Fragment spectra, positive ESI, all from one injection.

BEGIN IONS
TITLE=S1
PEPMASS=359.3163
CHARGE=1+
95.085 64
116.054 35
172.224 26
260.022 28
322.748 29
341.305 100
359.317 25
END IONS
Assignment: A weak lead: MG 18:0, C21H42O4, [M+H]+. Eluted at 11.6 min.
Peak assignments: m/z 359.317 C21H43O4+ precursor; m/z 341.305 C21H41O3+ (H2O lost); m/z 95.085 C7H11+

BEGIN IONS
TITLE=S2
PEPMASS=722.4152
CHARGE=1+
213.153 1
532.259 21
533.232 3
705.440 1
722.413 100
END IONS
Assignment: [M+Na]+ of C42H57N3O6; best candidate, uncertain: Antioxidant TH-1790, Cc1cc(C(C)(C)C)c(O)c(C)c1Cn1c(=O)n(Cc2c(C)cc(C(C)(C)C)c(O)c2C)c(=O)n(Cc2c(C)cc(C(C)(C)C)c(O)c2C)c1=O. A better scan would help confirm this. Eluted at 10.6 min.
Peak assignments: m/z 722.413 C42H57N3NaO6+ precursor; m/z 533.232 C33H34NaO5+; m/z 532.259 C32H35N3NaO3+
Chance of each structure for C42H57N3O6 [M+Na]+: Antioxidant TH-1790, Cc1cc(C(C)(C)C)c(O)c(C)c1Cn1c(=O)n(Cc2c(C)cc(C(C)(C)C)c(O)c2C)c(=O)n(Cc2c(C)cc(C(C)(C)C)c(O)c2C)c1=O (0.53); CCc1cc(Cn2c(=O)n(Cc3cc(CC)c(O)c(C(C)(C)C)c3)c(=O)n(Cc3cc(CC)c(O)c(C(C)(C)C)c3)c2=O)cc(C(C)(C)C)c1O (0.03); CC(C)c1cc(Cn2c(=O)n(Cc3cc(C(C)C)c(O)c(C(C)C)c3)c(=O)n(Cc3cc(C(C)C)c(O)c(C(C)C)c3)c2=O)cc(C(C)C)c1O (0.03); other (0.41)

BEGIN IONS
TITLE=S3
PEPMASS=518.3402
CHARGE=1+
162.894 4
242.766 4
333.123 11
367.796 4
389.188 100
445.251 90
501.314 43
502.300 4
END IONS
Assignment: Best ion formula, uncertain: C30H49NO4P+. Another ion of the same compound would help confirm this. Eluted at 11.3 min.
Peak assignments: m/z 501.314 C30H46O4P+ (NH3 lost); m/z 445.251 C26H38O4P+ (C4H11N lost); m/z 389.188 C22H30O4P+

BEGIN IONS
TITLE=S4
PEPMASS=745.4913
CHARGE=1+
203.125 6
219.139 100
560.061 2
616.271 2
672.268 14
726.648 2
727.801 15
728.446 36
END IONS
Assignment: Tentatively CC(C)(C)c1cc(O)ccc1Cn1c(=O)n(Cc2cc(C(C)(C)C)c(O)c(C(C)(C)C)c2)c(=O)n(Cc2cc(C(C)(C)C)c(O)c(C(C)(C)C)c2)c1=O or a related isomer (C44H61N3O6, [M+NH4]+). Another ion of the same compound would help confirm this. Eluted at 11.0 min.
Peak assignments: m/z 219.139 C14H19O2+

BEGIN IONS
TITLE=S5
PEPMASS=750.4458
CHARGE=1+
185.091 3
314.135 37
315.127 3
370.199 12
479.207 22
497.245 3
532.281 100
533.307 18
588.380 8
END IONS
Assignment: C44H61N3NaO6+; most likely C44H61N3O6 as [M+Na]+. No structure assigned. A better scan would help confirm this. Eluted at 11.0 min.
Peak assignments: m/z 533.307 C37H41O3+; m/z 314.135 C13H20N3O6+
Chance of each structure for C44H61N3O6 [M+Na]+: CC(C)(C)c1cc(Cn2c(=O)n(Cc3cc(C(C)(C)C)c(O)c(C(C)(C)C)c3)c(=O)n(Cc3cc(C(C)(C)C)c(O)c(C(C)(C)C)c3)c2=O)ccc1O (0.17); other (0.83)

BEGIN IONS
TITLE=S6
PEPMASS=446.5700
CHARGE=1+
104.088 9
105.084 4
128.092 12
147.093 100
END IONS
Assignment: Reads as siloxane background ion. A better scan would help confirm this. Eluted at 11.6 min.

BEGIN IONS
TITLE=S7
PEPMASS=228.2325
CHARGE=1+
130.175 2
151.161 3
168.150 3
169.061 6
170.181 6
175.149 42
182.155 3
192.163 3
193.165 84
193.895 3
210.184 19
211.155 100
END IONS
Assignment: Best ion formula, uncertain: C14H30NO+. A better scan would help confirm this. Eluted at 10.3 min.

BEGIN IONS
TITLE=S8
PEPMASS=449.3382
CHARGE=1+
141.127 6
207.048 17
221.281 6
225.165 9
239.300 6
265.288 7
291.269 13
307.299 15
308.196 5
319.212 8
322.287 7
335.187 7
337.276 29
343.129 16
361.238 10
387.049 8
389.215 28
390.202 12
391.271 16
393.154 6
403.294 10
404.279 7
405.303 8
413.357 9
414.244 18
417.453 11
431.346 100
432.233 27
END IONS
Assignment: Best ion formula, uncertain: C26H45N2O4+. A better scan would help confirm this. Eluted at 11.4 min.

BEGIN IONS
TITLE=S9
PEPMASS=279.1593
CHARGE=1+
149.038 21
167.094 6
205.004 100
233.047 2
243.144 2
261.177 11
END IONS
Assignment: The ion is C16H23O4+. A better scan would help confirm this. Much of the strong signal is not assigned to this ion. Eluted at 11.0 min.

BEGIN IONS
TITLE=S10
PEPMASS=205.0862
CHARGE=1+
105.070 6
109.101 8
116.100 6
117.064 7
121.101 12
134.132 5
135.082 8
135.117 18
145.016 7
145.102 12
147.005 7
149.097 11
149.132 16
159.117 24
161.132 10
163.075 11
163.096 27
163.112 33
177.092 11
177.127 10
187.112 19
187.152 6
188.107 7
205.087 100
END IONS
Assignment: Best ion formula, uncertain: C12H13O3+. A better scan would help confirm this. Eluted at 10.2 min.

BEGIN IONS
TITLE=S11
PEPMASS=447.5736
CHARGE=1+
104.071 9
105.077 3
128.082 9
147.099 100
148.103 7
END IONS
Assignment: Fragments with one fitting formula: 128.082 C5H10N3O+, 104.071 C4H10NO2+. Eluted at 11.6 min.

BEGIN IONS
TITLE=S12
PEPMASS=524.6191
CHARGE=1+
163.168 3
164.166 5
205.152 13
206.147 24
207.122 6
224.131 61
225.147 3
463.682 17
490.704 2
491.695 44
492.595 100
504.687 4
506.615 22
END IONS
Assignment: Reads as inorganic or metal-containing ion. A better scan would help confirm this. Eluted at 11.7 min.

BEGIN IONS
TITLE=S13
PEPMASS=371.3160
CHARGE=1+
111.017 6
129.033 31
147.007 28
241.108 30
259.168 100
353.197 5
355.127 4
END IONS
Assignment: The ion is C22H43O4+. A better scan would help confirm this. Much of the strong signal is not assigned to this ion. Eluted at 11.9 min.

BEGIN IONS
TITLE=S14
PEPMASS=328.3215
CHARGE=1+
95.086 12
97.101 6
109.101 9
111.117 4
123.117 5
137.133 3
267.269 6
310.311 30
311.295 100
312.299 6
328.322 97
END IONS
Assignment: Likely NAE 18:0, CCCCCCCCCCCCCCCCCC(=O)NCCO or a close isomer (C20H41NO2, [M+H]+). Eluted at 10.7 min.
Peak assignments: m/z 328.322 C20H42NO2+ precursor; m/z 311.295 C20H39O2+ (NH3 lost); m/z 310.311 C20H40NO+ (H2O lost); m/z 267.269 C18H35O+ (C2H7NO lost); m/z 123.117 C9H15+; m/z 109.101 C8H13+; m/z 97.101 C7H13+; m/z 95.086 C7H11+
Chance of each structure for C20H41NO2 [M+H]+: NAE 18:0, CCCCCCCCCCCCCCCCCC(=O)NCCO (0.70); other (0.30)

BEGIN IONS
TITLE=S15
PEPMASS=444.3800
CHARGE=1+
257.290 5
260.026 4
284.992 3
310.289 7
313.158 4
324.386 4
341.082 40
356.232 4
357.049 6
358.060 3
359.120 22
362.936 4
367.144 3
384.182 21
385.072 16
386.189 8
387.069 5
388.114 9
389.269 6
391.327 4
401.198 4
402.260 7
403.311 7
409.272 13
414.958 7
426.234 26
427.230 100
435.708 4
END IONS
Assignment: Reads as siloxane background ion. A better scan would help confirm this. Eluted at 10.2 min.

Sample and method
Sample origin: Homo sapiens
Mass spectrometer: LTQ Velos ETD
Method: LC-MS/MS lipidomics, positive mode
Material: cerebrospinal fluid
Clinical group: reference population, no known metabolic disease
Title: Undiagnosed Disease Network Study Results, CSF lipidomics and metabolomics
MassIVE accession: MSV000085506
